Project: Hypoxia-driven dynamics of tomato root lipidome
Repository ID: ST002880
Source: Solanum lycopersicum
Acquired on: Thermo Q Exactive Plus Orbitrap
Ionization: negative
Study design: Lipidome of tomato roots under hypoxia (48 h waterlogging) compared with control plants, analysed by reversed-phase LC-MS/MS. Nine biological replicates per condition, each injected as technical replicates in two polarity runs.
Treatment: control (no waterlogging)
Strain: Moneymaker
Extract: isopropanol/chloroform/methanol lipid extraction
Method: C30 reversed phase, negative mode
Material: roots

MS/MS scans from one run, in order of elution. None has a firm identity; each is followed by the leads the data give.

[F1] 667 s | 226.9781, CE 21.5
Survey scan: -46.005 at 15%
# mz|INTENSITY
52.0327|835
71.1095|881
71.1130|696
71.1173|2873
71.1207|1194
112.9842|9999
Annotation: Likely inorganic or metal-containing ion. This scan alone may not settle the call. Estimated probability 0.78.

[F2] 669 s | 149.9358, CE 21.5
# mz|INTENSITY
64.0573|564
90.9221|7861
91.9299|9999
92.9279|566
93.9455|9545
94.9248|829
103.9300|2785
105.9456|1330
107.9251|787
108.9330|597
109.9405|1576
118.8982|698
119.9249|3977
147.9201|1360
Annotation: Likely inorganic or metal-containing ion. Estimated probability 0.80.

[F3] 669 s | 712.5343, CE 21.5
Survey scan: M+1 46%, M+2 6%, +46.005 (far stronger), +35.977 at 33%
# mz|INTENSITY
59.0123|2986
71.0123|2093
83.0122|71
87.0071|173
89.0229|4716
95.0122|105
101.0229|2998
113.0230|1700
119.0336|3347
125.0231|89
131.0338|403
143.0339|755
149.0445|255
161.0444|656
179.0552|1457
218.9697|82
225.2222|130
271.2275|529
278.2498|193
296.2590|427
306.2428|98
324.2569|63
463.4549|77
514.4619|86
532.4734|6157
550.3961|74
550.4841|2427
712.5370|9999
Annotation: Composition C40H74NO9-; not identified further.

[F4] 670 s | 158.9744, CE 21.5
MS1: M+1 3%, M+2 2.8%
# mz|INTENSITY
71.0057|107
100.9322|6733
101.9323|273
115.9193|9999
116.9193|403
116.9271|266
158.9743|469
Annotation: Likely inorganic or metal-containing ion. Estimated probability 0.80.

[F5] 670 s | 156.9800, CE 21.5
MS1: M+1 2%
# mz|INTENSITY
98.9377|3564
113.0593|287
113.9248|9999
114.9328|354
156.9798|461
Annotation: Likely inorganic or metal-containing ion. Estimated probability 0.80.

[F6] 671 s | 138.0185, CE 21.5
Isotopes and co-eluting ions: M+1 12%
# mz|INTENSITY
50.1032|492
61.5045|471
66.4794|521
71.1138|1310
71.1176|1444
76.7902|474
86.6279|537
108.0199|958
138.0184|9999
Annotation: Likely inorganic or metal-containing ion. This scan alone may not settle the call. Estimated probability 0.78.

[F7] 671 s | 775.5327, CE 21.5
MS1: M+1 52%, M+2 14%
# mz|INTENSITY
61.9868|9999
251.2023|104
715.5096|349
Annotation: Tentative composition C41H77NO10P-. What was isolated is the M+1 isotope of that ion.

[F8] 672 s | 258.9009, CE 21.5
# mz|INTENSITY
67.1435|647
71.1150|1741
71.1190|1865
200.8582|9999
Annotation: Likely inorganic or metal-containing ion. This scan alone may not settle the call. Estimated probability 0.78.

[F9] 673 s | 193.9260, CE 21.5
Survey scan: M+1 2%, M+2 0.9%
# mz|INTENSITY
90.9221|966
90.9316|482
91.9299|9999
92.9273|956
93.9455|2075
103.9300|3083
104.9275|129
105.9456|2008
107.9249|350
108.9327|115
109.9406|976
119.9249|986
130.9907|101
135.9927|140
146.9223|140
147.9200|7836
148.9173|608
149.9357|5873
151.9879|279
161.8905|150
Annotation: Likely inorganic or metal-containing ion. Estimated probability 0.80.

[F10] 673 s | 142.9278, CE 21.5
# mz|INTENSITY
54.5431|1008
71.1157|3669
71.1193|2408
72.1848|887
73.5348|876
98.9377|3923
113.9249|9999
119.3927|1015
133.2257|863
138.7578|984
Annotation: Likely inorganic or metal-containing ion. This scan alone may not settle the call. Estimated probability 0.78.

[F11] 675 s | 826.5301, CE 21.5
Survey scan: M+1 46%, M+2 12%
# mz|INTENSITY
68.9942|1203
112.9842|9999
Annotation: Composition C42H77NNaO13-; not identified further. Another ion of the same compound would help confirm this.

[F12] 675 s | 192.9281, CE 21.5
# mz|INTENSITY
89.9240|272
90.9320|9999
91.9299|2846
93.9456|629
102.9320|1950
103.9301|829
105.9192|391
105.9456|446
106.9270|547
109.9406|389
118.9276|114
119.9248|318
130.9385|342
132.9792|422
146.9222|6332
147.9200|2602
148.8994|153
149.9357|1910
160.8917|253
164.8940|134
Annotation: Likely inorganic or metal-containing ion. Estimated probability 0.80.

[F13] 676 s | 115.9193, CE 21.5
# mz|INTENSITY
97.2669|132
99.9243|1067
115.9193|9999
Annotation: Likely inorganic or metal-containing ion. This scan alone may not settle the call. Estimated probability 0.78.

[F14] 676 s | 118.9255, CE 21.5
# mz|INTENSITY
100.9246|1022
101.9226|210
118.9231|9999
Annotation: Likely inorganic or metal-containing ion. This scan alone may not settle the call. Estimated probability 0.78. The spectrum may be mixed.

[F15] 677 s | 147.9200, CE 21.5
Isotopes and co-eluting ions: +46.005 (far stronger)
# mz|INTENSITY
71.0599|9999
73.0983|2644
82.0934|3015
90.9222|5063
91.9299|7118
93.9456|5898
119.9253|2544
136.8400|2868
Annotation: Likely inorganic or metal-containing ion. This scan alone may not settle the call. Estimated probability 0.78.

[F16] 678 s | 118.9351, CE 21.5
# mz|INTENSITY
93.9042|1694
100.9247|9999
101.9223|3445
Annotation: Likely inorganic or metal-containing ion. This scan alone may not settle the call. Estimated probability 0.78. The spectrum may be mixed.

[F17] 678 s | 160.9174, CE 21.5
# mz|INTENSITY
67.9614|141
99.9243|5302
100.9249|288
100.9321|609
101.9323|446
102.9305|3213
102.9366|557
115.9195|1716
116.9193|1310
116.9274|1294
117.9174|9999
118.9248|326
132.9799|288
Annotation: Likely inorganic or metal-containing ion. Estimated probability 0.80. The spectrum may be mixed.

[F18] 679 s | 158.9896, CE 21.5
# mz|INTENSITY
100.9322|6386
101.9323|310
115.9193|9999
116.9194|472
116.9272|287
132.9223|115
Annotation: Likely inorganic or metal-containing ion. Estimated probability 0.80. The spectrum may be mixed.

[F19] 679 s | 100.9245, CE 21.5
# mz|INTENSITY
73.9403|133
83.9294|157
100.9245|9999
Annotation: Likely inorganic or metal-containing ion. This scan alone may not settle the call. Estimated probability 0.78. The spectrum may be mixed.
